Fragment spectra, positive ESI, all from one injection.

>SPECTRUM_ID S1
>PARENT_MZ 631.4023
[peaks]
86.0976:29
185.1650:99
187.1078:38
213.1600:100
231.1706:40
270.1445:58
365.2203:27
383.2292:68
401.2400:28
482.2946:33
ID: Tentatively CC(C)CC(N)C(=O)NC(C(=O)NC(C(=O)NC(C(=O)NC(CO)C(=O)NC(CC(C)C)C(=O)O)C(C)C)C(C)O)C(C)C or a related isomer (C29H54N6O9, [M+H]+). Estimated probability 0.51. Retention time: 3.5 min.
Peaks: 401.2400 C18H33N4O6+; 365.2203 C20H31NO5+•; 270.1445 C12H20N3O4+; 231.1706 C11H23N2O3+; 213.1600 C11H21N2O2+; 187.1078 C8H15N2O3+; 185.1650 C10H21N2O+

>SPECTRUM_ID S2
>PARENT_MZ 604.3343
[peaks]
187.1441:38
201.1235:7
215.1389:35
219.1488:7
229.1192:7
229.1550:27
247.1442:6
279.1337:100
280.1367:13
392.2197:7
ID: Ion formula probably C30H46N5O8+. Estimated probability 0.56. Retention time: 3.6 min.
Peaks: 279.1337 C14H19N2O4+; 247.1442 C14H19N2O2+; 229.1550 C11H21N2O3+; 229.1192 C10H17N2O4+; 219.1488 C13H19N2O+; 215.1389 C10H19N2O3+; 201.1235 C9H17N2O3+; 187.1441 C9H19N2O2+

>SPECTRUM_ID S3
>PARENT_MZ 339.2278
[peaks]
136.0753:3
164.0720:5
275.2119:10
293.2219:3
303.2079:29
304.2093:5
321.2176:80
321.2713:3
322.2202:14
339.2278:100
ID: C18H31N2O4+; most likely C18H30N2O4 as [M+H]+. No structure assigned. Class: Fatty Acyls. Estimated probability 0.87. Retention time: 3.6 min.
Peaks: 339.2278 C18H31N2O4+ precursor; 321.2176 C18H29N2O3+; 303.2079 C18H27N2O2+; 293.2219 C17H29N2O2+; 275.2119 C17H27N2O+

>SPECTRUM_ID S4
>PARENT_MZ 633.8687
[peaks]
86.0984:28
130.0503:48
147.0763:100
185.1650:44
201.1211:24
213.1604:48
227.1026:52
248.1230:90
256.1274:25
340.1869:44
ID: By mass alone: 147.0763 C5H11N2O3+, 130.0503 C5H8NO3+. Retention time: 3.7 min.

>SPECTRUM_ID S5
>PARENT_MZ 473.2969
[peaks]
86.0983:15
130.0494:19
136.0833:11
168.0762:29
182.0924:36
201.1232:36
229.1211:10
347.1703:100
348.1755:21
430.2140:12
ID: C22H41N4O7+; most likely C22H40N4O7 as [M+H]+. No structure assigned. This scan alone may not settle the call. Estimated probability 0.78. Retention time: 3.8 min.
Peaks: 347.1703 C14H25N3O7+•; 201.1232 C9H17N2O3+; 182.0924 C8H12N3O2+; 168.0762 C7H10N3O2+; 130.0494 C5H8NO3+

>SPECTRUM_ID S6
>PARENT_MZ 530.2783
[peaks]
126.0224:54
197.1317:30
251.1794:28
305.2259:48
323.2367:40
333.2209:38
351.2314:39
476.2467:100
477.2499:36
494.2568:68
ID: C26H44NO8S+; most likely C26H43NO8S as [M+H]+. No structure assigned. Class: Steroids and steroid derivatives. Estimated probability 0.72. Retention time: 3.8 min.
Peaks: 494.2568 C26H40NO6S+; 476.2467 C26H38NO5S+; 351.2314 C24H31O2+; 333.2209 C24H29O+; 323.2367 C23H31O+; 305.2259 C23H29+; 251.1794 C19H23+; 197.1317 C15H17+; 126.0224 C2H8NO3S+
Structure candidates for C26H43NO8S [M+H]+, most likely first: CC(C=CC(=O)NCCS(=O)(=O)O)C1CCC2C3C(O)C(O)C4CC(O)CCC4(C)C3CC(O)C12C: 21%; CC(CC(O)C(=O)NCCS(=O)(=O)O)C1C=CC2C3C(O)CC4CC(O)CCC4(C)C3CC(O)C12C (in silico): 8%; not listed: 71%

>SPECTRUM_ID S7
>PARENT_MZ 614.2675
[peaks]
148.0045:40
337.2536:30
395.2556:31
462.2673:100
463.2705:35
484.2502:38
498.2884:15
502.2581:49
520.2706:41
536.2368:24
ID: No annotation. Retention time: 3.9 min.

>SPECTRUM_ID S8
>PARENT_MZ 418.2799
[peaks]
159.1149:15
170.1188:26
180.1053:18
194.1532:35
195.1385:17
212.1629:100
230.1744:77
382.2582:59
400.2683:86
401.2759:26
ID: C21H40NO7+; most likely C21H39NO7 as [M+H]+. No structure assigned. Estimated probability 0.90. Retention time: 4.0 min.
Peaks: 400.2683 C21H38NO6+; 382.2582 C21H36NO5+; 230.1744 C12H24NO3+; 195.1385 C12H19O2+; 194.1532 C12H20NO+

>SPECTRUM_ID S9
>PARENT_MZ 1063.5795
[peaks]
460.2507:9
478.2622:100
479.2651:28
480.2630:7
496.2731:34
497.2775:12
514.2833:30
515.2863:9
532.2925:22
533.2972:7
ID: Ion formula probably C52H91N2O16S2+. Estimated probability 0.66. Retention time: 4.1 min.
Peaks: 496.2731 C26H42NO6S+; 480.2630 C22H42NO8S+; 478.2622 C26H40NO5S+; 460.2507 C26H38NO4S+

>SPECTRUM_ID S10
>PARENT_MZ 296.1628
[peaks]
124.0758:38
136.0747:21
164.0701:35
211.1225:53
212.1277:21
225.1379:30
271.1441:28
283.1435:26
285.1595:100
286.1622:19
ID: By mass alone: 124.0758 C7H10NO+. Retention time: 4.1 min.

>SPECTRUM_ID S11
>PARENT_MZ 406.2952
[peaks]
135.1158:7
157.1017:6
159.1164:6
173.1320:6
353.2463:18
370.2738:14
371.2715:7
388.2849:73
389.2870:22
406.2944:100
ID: C24H40NO4+; most likely C24H39NO4 as [M+H]+. No structure assigned. Class: Steroids and steroid derivatives. Estimated probability 0.75. Retention time: 4.2 min.
Peaks: 406.2944 C24H40NO4+ precursor; 388.2849 C24H38NO3+; 370.2738 C24H36NO2+; 353.2463 C24H33O2+; 173.1320 C13H17+; 159.1164 C12H15+; 157.1017 C12H13+
Structure candidates for C24H39NO4 [M+H]+, most likely first: CC(CCC(=O)O)C1CCC2C3C(=NO)CC4CC(O)CCC4(C)C3CCC12C: 13%; CC(CCC(=O)O)C1CCC2C3NC(=O)CC4CC(O)CCC4(C)C3CCC12C: 10%; CC(CCC(=O)O)C1CCC2C3CCC4CC(O)CCC4(C)C3CC(=O)NC12C: 6%; CC(CCC(=O)O)C1CCC2C3C(N)C(=O)C4CC(O)CCC4(C)C3CCC12C (in silico): 6%; CC(CCC(=O)O)C1CCC2C1(C)CCC1C3(C)CCC(O)CC3CC(=O)C12N: 4%; not listed: 61%

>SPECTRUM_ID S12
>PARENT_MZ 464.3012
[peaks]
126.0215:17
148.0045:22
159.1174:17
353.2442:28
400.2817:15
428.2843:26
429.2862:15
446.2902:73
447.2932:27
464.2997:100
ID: Composition C26H42NO6+; not identified further. Retention time: 4.2 min.

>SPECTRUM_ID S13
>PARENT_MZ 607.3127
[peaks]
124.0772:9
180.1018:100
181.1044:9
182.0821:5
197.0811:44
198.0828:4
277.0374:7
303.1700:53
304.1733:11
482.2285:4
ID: Ion formula probably C33H43N4O7+. Class: Tetrapyrroles and derivatives. Estimated probability 0.82. Retention time: 4.4 min.
Peaks: 482.2285 C26H32N3O6+; 303.1700 C17H23N2O3+; 197.0811 C10H13O4+; 182.0821 C9H12NO3+; 180.1018 C10H14NO2+

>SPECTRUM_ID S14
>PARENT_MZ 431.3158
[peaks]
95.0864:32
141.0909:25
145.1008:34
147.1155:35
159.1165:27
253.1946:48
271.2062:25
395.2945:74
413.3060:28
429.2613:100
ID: Composition C27H43O4+; not identified further. Class: Steroids and steroid derivatives. Estimated probability 0.99. Retention time: 4.5 min.
Peaks: 413.3060 C27H41O3+; 395.2945 C27H39O2+; 271.2062 C19H27O+; 253.1946 C19H25+; 159.1165 C12H15+; 145.1008 C11H13+; 141.0909 C8H13O2+; 95.0864 C7H11+

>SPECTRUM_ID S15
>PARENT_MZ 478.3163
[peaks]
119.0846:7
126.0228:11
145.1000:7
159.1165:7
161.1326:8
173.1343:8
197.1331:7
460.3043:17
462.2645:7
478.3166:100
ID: Ion formula probably C27H44NO6+. Retention time: 4.5 min.

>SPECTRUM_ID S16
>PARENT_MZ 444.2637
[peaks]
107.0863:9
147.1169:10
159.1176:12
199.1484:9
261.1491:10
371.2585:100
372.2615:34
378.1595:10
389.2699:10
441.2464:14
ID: By mass alone: 159.1176 C12H15+, 147.1169 C11H15+. Retention time: 4.6 min.

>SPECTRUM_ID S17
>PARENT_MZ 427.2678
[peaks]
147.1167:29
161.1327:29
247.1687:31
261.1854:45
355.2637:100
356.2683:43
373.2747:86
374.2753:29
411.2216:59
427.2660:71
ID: By mass alone: 161.1327 C12H17+, 147.1167 C11H15+. Retention time: 4.6 min.

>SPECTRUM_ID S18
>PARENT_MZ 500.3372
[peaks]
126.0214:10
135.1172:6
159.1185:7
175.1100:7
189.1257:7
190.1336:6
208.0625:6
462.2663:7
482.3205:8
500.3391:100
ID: Ion formula probably C30H46NO5+. Retention time: 4.8 min.

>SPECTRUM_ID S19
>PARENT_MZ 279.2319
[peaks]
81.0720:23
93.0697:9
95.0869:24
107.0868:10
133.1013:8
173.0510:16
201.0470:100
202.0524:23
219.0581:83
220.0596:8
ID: Ion formula probably C18H31O2+. The call may need more than this one scan. Much of the strong signal is not assigned to this ion. Retention time: 5.0 min.

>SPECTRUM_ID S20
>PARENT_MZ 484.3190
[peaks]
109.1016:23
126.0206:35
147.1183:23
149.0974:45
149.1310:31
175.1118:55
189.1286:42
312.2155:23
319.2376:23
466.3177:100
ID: By mass alone: 109.1016 C8H13+. Retention time: 5.4 min.

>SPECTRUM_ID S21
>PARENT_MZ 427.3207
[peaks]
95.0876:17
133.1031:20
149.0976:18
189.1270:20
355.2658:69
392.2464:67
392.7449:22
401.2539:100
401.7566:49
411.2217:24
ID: Ion formula probably C28H43O3+. Much of the strong signal is not assigned to this ion. Retention time: 5.7 min.

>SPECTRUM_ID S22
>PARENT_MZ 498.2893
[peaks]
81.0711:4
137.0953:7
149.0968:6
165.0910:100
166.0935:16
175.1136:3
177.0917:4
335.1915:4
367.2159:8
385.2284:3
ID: Ion formula probably C26H44NO6S+. This scan alone may not settle the call. Estimated probability 0.71. Retention time: 5.7 min.
Peaks: 367.2159 C17H35O6S+; 165.0910 C10H13O2+; 149.0968 C10H13O+; 137.0953 C9H13O+

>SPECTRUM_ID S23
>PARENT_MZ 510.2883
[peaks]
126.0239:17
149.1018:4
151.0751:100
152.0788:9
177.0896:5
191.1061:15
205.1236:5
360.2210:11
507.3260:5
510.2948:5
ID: C27H44NO6S+; most likely C27H43NO6S as [M+H]+. No structure assigned. Estimated probability 0.71. Retention time: 5.9 min.
Peaks: 510.2948 C27H44NO6S+ precursor; 360.2210 C18H34NO4S+; 191.1061 C12H15O2+; 151.0751 C9H11O2+
Structure candidates for C27H43NO6S [M+H]+, most likely first: CC(=CCCC(C)CCCC1(C)CCc2cc(O)c(C)c(C)c2O1)CCC(=O)NCCS(=O)(=O)O (in silico): 16%; not listed: 84%

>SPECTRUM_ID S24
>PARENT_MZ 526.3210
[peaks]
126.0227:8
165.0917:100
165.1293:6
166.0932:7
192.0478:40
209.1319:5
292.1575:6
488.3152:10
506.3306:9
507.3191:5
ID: C28H48NO6S+; most likely C28H47NO6S as [M+H]+. No structure assigned. Class: Prenol lipids. This scan alone may not settle the call. Estimated probability 0.80. Retention time: 6.3 min.
Peaks: 292.1575 C13H26NO4S+; 209.1319 C16H17+; 192.0478 C10H10NOS+; 165.0917 C10H13O2+; 126.0227 C2H8NO3S+
Structure candidates for C28H47NO6S [M+H]+, most likely first: Cc1c(C)c2c(c(C)c1O)CCC(C)(CCCC(C)CCCC(C)CCC(=O)NCCS(=O)(=O)O)O2 (in silico): 14%; not listed: 86%

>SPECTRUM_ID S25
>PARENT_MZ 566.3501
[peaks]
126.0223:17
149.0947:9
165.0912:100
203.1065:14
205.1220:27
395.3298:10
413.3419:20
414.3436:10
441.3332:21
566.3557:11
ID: Ion formula probably C31H52NO6S+. Estimated probability 0.80. Retention time: 6.4 min.
Peaks: 566.3557 C31H52NO6S+ precursor; 413.3419 C28H45O2+; 395.3298 C28H43O+; 205.1220 C13H17O2+; 203.1065 C13H15O2+; 165.0912 C10H13O2+; 126.0223 C2H8NO3S+

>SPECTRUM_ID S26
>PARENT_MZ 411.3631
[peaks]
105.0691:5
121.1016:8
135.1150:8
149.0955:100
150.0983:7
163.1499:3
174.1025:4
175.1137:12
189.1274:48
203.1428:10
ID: Tentatively CC(C)=CCCC(C)CCCC(C)=CCCC1(C)CCc2cc(C)c(C)c(C)c2O1 or a related isomer (C29H46O, [M+H]+). Class: Prenol lipids. Estimated probability 0.51. Retention time: 6.4 min.
Peaks: 203.1428 C14H19O+; 189.1274 C13H17O+; 149.0955 C10H13O+; 121.1016 C9H13+; 105.0691 C8H9+
Structure candidates, most likely first: CC(C)=CCCC(C)CCCC(C)=CCCC1(C)CCc2cc(C)c(C)c(C)c2O1 as [M+H]+: 9%; CC(C)=CCCC(C)CCCC(C)CCCC1(C)CCc2c(C)c(O)c(C)c(C)c2O1 as [M+H-H2O]+: 6%; CC(C)=CCCC(C)CCCC(C)=CCCC1(C)CCc2c(C)cc(C)c(C)c2O1 as [M+H]+ (in silico): 3%; not listed: 82%

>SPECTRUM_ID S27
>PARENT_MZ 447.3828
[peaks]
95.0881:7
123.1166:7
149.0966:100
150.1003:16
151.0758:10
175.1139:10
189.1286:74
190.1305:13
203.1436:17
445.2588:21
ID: Ion formula probably C29H51O3+. Another ion of the same compound would help confirm this. Estimated probability 0.76. Retention time: 6.5 min.
Peaks: 203.1436 C14H19O+; 151.0758 C9H11O2+; 149.0966 C10H13O+; 123.1166 C9H15+

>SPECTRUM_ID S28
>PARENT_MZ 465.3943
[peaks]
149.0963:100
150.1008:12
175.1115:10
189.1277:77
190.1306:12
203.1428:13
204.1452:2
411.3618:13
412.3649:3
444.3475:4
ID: C29H53O4+; most likely C29H52O4 as [M+H]+. No structure assigned. Estimated probability 0.77. Retention time: 6.5 min.
Peaks: 411.3618 C29H47O+; 203.1428 C14H19O+; 189.1277 C13H17O+; 175.1115 C12H15O+; 149.0963 C10H13O+

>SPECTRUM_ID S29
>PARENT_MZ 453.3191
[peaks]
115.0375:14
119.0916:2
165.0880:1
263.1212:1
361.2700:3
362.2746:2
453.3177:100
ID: Not annotated. Retention time: 6.8 min.

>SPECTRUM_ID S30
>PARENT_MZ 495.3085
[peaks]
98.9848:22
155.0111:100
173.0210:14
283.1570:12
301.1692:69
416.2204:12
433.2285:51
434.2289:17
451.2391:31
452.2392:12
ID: Composition C24H48O8P+; not identified further. This scan alone may not settle the call. Much of the strong signal is not assigned to this ion. Retention time: 7.0 min.

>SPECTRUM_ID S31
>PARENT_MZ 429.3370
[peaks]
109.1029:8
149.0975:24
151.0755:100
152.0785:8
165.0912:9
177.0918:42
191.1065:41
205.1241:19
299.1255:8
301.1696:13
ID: Composition C28H45O3+; not identified further. Class: Prenol lipids. This scan alone may not settle the call. Estimated probability 0.96. Retention time: 7.0 min.
Peaks: 191.1065 C12H15O2+; 177.0918 C11H13O2+; 165.0912 C10H13O2+; 151.0755 C9H11O2+
Structure candidates, most likely first: 13'-Carboxy-gamma-tocopherol, Cc1c(O)cc2c(c1C)OC(C)(CCCC(C)CCCC(C)CCCC(C)C(=O)O)CC2 as [M+H-H2O]+: 25%; CC(C)=CCCC(C)=CCCC(C)=CCCC(C)(O)CCc1cc(O)c(C)c(C)c1O as [M+H]+: 3%; not listed: 72%

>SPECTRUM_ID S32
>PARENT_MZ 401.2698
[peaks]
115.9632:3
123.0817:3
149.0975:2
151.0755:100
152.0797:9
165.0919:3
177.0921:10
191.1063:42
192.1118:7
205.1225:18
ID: [M+H]+ of C25H36O4; best candidate, uncertain: 11'-carboxy-gamma-tocotrienol, CC(=CCCC1(C)CCc2cc(O)c(C)c(C)c2O1)CCC=C(C)CCC(=O)O. Estimated probability 0.54. Retention time: 7.1 min.
Peaks: 205.1225 C13H17O2+; 191.1063 C12H15O2+; 177.0921 C11H13O2+; 151.0755 C9H11O2+
Structure candidates for C25H36O4 [M+H]+, most likely first: 11'-carboxy-gamma-tocotrienol, CC(=CCCC1(C)CCc2cc(O)c(C)c(C)c2O1)CCC=C(C)CCC(=O)O: 54%; not listed: 46%

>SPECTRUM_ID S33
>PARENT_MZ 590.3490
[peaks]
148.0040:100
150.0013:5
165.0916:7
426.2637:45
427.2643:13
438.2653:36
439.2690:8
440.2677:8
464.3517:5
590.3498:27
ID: C31H53NNaO6S+; most likely C31H53NO6S as [M+Na]+. No structure assigned. Class: Prenol lipids. Estimated probability 0.82. Retention time: 7.1 min.
Peaks: 590.3498 C31H53NNaO6S+ precursor; 438.2653 C22H41NNaO4S+; 426.2637 C21H41NNaO4S+; 165.0916 C10H13O2+
Structure candidates for C31H53NO6S [M+Na]+, most likely first: Cc1c(C)c2c(c(C)c1O)CCC(C)(CCCC(C)CCCC(C)CCCC(C)C(=O)NCCS(=O)(=O)O)O2 (in silico): 15%; not listed: 85%

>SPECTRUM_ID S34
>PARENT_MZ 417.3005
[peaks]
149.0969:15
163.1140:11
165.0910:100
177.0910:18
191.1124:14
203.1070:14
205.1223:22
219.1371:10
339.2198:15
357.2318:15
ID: C26H41O4+; most likely C26H40O4 as [M+H]+. No structure assigned. Estimated probability 0.76. Retention time: 7.2 min.
Peaks: 219.1371 C14H19O2+; 205.1223 C13H17O2+; 203.1070 C13H15O2+; 177.0910 C11H13O2+; 165.0910 C10H13O2+; 149.0969 C10H13O+

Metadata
Organism or sample type: Mus musculus
Acquired on: impact
Study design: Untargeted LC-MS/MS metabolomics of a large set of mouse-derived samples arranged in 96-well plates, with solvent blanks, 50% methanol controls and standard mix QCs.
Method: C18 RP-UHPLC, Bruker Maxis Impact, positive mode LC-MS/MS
